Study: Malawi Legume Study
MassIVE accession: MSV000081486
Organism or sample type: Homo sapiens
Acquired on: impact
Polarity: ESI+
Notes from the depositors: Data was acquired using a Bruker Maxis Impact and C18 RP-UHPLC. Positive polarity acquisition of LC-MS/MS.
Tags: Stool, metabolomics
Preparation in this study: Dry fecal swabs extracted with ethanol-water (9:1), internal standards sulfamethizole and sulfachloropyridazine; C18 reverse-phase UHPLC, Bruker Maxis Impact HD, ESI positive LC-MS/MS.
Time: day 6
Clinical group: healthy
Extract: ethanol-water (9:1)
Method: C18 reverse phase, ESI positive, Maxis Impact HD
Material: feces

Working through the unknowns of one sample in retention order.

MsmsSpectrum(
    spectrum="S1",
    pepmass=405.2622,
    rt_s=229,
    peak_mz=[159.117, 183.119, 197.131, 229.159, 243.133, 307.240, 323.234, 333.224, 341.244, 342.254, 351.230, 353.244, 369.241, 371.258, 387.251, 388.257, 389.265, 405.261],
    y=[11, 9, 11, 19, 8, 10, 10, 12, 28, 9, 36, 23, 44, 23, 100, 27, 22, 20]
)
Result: Likely formula C24H36O5 ([M+H]+, ion C24H37O5+). Confidence 0.94.
Possible structures for C24H36O5 [M+H]+ (probability): 7beta-hydroxy-3,12-dioxo-5beta-cholan-24-oate, CC(CCC(=O)O)C1CCC2C3C(O)CC4CC(=O)CCC4(C)C3CC(=O)C12C: 19%; 3alpha-Hydroxy-1,7-dioxo-5beta-cholan-24-oic Acid, CC(CCC(=O)O)C1CCC2C3C(=O)CC4CC(O)CC(=O)C4(C)C3CCC12C: 5%; 6,7-diketolithocholic acid, CC(CCC(=O)O)C1CCC2C3C(=O)C(=O)C4CC(O)CCC4(C)C3CCC12C: 5%; 2beta,3beta-Dihydroxy-6-oxo-5alpha-chol-7-en-24-oic acid, CC(CCC(=O)O)C1CCC2C3=CC(=O)C4CC(O)C(O)CC4(C)C3CCC21C: 3%; none of these: 68%
Peak formulas, by exact mass: 405.261 precursor; 387.251 C24H35O4+ loss of H2O; 369.241 C24H33O3+ loss of 2 H2O; 351.230 C24H31O2+ loss of 3 H2O; 341.244 C23H33O2+ loss of CH2O2 + H2O; 323.234 C23H31O+ loss of CH6O4; 307.240 C23H31+ loss of CH6O5; 229.159 C16H21O+; 197.131 C15H17+; 159.117 C12H15+

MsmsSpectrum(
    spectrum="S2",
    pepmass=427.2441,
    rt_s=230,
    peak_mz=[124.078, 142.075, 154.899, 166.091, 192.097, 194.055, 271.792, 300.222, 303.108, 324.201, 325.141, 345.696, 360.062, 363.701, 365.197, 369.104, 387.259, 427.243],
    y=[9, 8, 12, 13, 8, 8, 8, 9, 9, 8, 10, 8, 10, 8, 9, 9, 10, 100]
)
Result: Ion formula C24H36NaO5+; adduct and structure open. This ion alone may not settle the call.

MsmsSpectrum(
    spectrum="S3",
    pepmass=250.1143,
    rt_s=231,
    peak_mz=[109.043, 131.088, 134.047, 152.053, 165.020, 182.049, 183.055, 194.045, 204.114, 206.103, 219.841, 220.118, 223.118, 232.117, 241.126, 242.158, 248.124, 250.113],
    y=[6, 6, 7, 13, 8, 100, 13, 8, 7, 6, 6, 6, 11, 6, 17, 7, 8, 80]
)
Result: Tentative composition C11H16N5S+. This scan alone may not settle the call. Confidence 0.73.
Possible structures for C11H15N5S [M+H]+ (probability): N-(3-methylbut-2-enyl)-2-methylsulfanyl-7H-purin-6-amine, CSc1nc(NCC=C(C)C)c2[nH]cnc2n1: 9%; 2-cyclopentylsulfanyl-9-methylpurin-6-amine, Cn1cnc2c(N)nc(SC3CCCC3)nc21: 3%; none of these: 88%
Peak formulas, by exact mass: 250.113 precursor; 182.049 C6H8N5S+ loss of C5H8; 152.053 C8H10NS+ loss of C3H6N4; 134.047 C5H4N5+

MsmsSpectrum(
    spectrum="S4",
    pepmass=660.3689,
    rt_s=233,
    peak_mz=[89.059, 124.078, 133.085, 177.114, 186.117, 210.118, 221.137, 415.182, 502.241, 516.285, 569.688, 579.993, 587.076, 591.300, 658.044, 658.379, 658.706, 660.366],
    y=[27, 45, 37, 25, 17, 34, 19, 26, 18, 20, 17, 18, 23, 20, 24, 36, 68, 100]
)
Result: Tentative composition C32H50N7O8+. The call may need more than this one scan.

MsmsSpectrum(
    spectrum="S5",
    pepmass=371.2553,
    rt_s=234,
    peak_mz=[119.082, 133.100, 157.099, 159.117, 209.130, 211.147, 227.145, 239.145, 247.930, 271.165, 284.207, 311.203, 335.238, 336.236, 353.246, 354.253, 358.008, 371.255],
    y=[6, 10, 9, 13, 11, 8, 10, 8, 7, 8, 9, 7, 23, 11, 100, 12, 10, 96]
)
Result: Ion formula C24H35O3+; adduct and structure open. This scan alone may not settle the call. Confidence 0.92.
Peak formulas, by exact mass: 371.255 precursor; 353.246 C24H33O2+ loss of H2O; 335.238 C24H31O+ loss of 2 H2O; 211.147 C16H19+; 159.117 C12H15+; 133.100 C10H13+

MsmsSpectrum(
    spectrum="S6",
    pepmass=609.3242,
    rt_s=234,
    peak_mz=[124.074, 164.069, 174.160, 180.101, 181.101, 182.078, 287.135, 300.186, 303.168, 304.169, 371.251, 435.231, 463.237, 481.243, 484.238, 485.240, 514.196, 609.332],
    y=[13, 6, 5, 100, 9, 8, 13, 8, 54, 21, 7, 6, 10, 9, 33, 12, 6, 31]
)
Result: Tentative composition C33H45N4O7+. This scan alone may not settle the call. Confidence 0.74.
Peak formulas, by exact mass: 609.332 precursor; 481.243 C26H33N4O5+; 463.237 C31H31N2O2+; 435.231 C31H31O2+; 303.168 C17H23N2O3+; 287.135 C11H19N4O5+; 181.101 C14H13+; 180.101 C10H14NO2+; 174.160 C8H20N3O+

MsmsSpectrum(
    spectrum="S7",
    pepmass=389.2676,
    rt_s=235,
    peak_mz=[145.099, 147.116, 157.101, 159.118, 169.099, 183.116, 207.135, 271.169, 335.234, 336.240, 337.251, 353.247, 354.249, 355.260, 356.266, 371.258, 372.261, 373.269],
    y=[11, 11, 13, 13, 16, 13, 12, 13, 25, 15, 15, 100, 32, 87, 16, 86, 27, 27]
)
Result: [M+H-2H2O]+ of C24H40O6; a weak lead is 2b-Hydroxycholate, CC(CCC(=O)O)C1CCC2C3C(O)CC4CC(O)C(O)CC4(C)C3CC(O)C12C or something close to it. This scan alone may not settle the call. Confidence 0.63.
Peak formulas, by exact mass: 371.258 C24H35O3+ loss of H2O; 353.247 C24H33O2+ loss of 2 H2O; 335.234 C24H31O+ loss of 3 H2O; 271.169 C18H23O2+; 183.116 C14H15+; 157.101 C12H13+; 147.116 C11H15+

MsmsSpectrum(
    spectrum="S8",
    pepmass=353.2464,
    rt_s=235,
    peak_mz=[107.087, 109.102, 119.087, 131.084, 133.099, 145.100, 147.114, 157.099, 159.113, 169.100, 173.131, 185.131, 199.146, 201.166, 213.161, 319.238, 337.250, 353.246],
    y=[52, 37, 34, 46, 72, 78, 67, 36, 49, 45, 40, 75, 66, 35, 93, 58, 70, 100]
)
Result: Tentative composition C24H33O2+. This ion alone may not settle the call.

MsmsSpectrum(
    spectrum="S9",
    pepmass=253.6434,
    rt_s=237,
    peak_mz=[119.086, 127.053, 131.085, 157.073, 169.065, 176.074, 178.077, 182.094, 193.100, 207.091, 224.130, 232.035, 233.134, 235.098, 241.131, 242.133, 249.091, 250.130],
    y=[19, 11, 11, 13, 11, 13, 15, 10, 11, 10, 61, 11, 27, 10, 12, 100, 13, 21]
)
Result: Formula: undetermined. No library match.

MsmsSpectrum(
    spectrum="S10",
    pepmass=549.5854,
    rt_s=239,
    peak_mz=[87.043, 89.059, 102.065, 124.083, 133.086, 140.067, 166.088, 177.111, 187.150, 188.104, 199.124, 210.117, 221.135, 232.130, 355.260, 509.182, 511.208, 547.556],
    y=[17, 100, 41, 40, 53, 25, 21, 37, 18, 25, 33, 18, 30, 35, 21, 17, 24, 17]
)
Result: Small ions: 102.065 C3H8N3O+, 89.059 C4H9O2+, 87.043 C4H7O2+. Formula: undetermined. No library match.

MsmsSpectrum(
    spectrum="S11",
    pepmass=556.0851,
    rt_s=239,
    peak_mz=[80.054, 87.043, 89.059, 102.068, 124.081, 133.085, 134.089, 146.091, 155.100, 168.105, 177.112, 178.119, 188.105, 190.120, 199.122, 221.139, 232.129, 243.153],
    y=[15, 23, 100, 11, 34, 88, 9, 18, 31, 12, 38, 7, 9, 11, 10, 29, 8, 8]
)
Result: Small ions: 146.091 C5H12N3O2+, 89.059 C4H9O2+, 87.043 C4H7O2+. Formula: undetermined. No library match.

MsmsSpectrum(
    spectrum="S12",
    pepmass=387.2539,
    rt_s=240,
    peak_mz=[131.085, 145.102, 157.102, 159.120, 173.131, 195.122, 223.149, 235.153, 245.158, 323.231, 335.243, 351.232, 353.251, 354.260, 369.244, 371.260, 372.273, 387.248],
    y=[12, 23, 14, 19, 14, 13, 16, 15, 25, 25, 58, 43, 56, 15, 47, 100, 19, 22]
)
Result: Ion formula C24H35O4+; adduct and structure open. Possibly formed in the source.

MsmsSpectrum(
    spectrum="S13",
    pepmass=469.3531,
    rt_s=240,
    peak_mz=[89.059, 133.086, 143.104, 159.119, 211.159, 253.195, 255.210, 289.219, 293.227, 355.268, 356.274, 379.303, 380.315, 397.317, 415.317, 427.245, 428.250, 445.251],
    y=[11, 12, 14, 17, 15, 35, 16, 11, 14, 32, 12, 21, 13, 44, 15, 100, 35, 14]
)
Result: Tentative composition C27H49O6+. Much of the strong signal is not assigned to this ion.

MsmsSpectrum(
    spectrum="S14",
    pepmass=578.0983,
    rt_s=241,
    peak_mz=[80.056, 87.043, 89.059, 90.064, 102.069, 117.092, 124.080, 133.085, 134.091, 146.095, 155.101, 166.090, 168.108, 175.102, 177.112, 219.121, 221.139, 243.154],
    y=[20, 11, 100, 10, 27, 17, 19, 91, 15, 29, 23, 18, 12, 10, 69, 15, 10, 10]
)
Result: Small ions: 117.092 C6H13O2+, 89.059 C4H9O2+, 87.043 C4H7O2+. Formula: undetermined. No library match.

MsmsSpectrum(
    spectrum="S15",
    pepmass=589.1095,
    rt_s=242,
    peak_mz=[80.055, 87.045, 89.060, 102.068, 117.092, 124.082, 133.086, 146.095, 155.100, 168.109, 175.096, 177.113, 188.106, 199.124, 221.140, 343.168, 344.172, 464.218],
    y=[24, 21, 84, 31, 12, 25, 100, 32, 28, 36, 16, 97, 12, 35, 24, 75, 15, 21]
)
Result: Small ions: 117.092 C6H13O2+, 89.060 C4H9O2+, 87.045 C4H7O2+. Formula: undetermined. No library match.

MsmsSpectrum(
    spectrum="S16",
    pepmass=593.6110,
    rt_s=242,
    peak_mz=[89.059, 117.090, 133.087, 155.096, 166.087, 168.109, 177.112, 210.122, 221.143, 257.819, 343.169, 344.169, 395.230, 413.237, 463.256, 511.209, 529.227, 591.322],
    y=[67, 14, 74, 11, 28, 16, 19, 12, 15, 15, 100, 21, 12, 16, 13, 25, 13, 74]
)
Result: Small ions: 89.059 C4H9O2+. Formula: undetermined. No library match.

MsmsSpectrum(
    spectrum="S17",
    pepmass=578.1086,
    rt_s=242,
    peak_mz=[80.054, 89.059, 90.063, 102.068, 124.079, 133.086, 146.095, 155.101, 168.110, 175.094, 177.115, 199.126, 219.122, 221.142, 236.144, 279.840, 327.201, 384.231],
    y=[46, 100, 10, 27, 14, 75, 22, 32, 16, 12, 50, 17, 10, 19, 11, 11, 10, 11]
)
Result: Small ions: 89.059 C4H9O2+. Formula: undetermined. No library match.

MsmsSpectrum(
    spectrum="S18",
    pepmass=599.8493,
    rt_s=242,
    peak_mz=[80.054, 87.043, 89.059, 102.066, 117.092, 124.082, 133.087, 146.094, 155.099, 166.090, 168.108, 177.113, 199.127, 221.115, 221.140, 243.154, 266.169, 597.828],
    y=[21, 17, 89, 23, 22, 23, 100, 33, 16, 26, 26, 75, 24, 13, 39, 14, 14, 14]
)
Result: Small ions: 117.092 C6H13O2+, 89.059 C4H9O2+, 87.043 C4H7O2+. Formula: undetermined. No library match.

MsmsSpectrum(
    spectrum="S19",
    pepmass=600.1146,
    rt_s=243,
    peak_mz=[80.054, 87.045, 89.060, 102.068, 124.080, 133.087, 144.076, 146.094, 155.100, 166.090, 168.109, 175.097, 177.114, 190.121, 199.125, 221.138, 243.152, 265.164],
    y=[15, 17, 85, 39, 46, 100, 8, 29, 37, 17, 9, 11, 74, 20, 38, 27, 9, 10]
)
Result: Small ions: 144.076 C5H10N3O2+, 89.060 C4H9O2+, 87.045 C4H7O2+. Formula: undetermined. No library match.

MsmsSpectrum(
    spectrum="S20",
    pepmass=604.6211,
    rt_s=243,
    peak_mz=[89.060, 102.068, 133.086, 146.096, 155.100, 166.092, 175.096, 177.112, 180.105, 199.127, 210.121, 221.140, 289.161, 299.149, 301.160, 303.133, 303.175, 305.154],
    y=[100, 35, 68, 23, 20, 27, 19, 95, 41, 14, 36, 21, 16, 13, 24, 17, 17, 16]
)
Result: Small ions: 146.096 C10H12N+, 89.060 C4H9O2+. Formula: undetermined. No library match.

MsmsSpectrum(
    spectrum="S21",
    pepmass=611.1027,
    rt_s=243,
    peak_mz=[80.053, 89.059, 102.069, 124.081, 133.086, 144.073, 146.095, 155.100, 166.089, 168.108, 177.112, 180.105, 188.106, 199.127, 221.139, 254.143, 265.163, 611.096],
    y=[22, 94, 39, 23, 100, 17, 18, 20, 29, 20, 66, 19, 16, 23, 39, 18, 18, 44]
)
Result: Small ions: 89.059 C4H9O2+. Formula: undetermined. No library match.

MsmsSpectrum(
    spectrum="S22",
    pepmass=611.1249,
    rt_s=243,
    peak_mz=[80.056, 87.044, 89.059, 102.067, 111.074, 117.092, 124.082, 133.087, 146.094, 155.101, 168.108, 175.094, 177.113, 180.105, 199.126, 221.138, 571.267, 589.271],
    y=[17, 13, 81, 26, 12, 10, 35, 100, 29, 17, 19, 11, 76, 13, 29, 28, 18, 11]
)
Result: Small ions: 89.059 C4H9O2+, 87.044 C4H7O2+. Formula: undetermined. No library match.

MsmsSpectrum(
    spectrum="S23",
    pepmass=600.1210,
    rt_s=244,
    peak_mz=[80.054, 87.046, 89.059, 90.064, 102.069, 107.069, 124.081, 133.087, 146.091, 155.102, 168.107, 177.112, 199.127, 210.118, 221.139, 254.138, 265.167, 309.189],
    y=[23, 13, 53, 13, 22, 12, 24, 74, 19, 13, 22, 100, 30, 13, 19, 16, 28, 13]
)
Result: Small ions: 107.069 C4H11O3+, 89.059 C4H9O2+. Formula: undetermined. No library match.

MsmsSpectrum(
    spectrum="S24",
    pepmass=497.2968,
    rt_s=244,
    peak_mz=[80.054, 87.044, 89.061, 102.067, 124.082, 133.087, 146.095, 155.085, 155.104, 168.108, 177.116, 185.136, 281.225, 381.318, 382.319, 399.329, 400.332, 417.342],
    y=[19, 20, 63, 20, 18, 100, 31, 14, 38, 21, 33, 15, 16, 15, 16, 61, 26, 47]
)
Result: Ion formula C27H45O6S+; adduct and structure open. This scan alone may not settle the call.

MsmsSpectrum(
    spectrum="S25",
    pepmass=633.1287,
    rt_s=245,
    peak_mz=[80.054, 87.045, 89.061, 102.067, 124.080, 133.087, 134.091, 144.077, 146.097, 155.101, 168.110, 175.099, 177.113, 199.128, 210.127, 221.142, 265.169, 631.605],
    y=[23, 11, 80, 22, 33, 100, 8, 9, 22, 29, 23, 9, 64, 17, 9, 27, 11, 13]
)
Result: Small ions: 146.097 C10H12N+, 89.061 C4H9O2+, 87.045 C4H7O2+. Formula: undetermined. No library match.
